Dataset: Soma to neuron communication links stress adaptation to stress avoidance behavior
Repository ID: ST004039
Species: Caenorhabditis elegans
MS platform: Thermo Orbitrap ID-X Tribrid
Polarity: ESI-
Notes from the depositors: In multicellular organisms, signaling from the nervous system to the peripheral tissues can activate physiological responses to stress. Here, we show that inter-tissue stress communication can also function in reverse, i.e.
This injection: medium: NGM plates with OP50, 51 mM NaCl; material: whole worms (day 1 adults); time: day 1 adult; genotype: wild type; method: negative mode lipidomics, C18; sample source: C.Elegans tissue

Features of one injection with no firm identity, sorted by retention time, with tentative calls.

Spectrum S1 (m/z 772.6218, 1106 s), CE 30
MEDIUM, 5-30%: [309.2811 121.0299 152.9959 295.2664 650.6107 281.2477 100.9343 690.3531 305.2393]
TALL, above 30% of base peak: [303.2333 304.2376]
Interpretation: Ion C44H87NO7P-, likely [M-H]- of C44H88NO7P; structure open. (p = 0.75) The spectrum may be mixed.
Annotated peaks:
- 650.6107 C41H80NO4-
- 303.2333 C20H31O2-
- 281.2477 C18H33O2-
- 152.9959 C3H6O5P-
- 121.0299 C7H5O2-

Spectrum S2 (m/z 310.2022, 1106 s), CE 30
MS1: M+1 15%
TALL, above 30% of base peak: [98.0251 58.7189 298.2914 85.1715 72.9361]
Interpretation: Best ion formula, uncertain: C17H28NO4-. Some main peaks are unassigned, so the spectrum may be mixed.

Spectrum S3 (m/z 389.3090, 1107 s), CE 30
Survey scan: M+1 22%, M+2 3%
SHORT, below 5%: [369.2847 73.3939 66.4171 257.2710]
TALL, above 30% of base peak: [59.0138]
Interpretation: Best ion formula, uncertain: C22H45O3S-. (p = 0.54).
Annotated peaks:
- 59.0138 C2H3O2-

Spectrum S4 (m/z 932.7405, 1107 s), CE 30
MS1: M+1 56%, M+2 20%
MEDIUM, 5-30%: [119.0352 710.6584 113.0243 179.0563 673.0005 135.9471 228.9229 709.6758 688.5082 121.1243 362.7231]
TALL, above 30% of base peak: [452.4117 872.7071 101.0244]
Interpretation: Tentatively the lipid HexCer 45:0;O4 (C51H101NO10, [M+HCOO]-). This scan alone may not settle the call. (p = 0.67).
Annotated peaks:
- 452.4117 C28H54NO3-
- 179.0563 C6H11O6-
- 119.0352 C4H7O4-
- 113.0243 C5H5O3-
- 101.0244 C4H5O3-

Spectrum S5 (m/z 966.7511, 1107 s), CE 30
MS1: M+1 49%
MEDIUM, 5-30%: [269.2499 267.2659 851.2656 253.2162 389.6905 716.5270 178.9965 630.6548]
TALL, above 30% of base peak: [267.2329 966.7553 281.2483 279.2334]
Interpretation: Ion C56H105NO9P-, likely [M-H]- of C56H106NO9P; structure open. (p = 0.78).
Annotated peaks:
- 966.7553 C56H105NO9P- (precursor)
- 630.6548 C43H84NO-
- 281.2483 C18H33O2-
- 279.2334 C18H31O2-
- 267.2329 C17H31O2-
- 178.9965 CH8O8P-
Chance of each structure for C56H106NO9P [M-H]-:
- CCCCCCCC=CCCCCCCCC(=O)OCC(COP(=O)(O)OCCNC(=O)CCCCCCCCCCCCCCC)OC(=O)CCCCCCCC=CCCCCCCCC (in silico) (6%)
- CCCCCCCCC=CCCCCCCCC(=O)NCCOP(=O)(O)OCC(COC(=O)CCCCCCCC=CCCCCCCCC)OC(=O)CCCCCCCCCCCCCC (5%)
- CCCCCC=CCC=CCCCCCCCC(=O)OCC(COP(=O)(O)OCCNC(=O)CCCCCCCCCCCCCCC)OC(=O)CCCCCCCCCCCCCCCC (3%)
- other (86%)

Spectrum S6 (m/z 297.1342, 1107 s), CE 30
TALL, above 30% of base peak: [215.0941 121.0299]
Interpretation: Best ion formula, uncertain: C15H21O6-. This scan alone may not settle the call. The spectrum may be mixed.

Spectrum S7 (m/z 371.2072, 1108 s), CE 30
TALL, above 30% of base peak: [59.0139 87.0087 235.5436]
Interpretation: Best ion formula, uncertain: C19H31O7-. (p = 0.62) The spectrum may be mixed.
Annotated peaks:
- 87.0087 C3H3O3-
- 59.0139 C2H3O2-

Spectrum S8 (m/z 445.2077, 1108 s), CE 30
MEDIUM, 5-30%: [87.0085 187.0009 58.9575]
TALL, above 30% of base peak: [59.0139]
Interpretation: Best ion formula, uncertain: C21H33O10-. This scan alone may not settle the call. (p = 0.88) The spectrum may be mixed.
Annotated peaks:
- 87.0085 C3H3O3-
- 59.0139 C2H3O2-
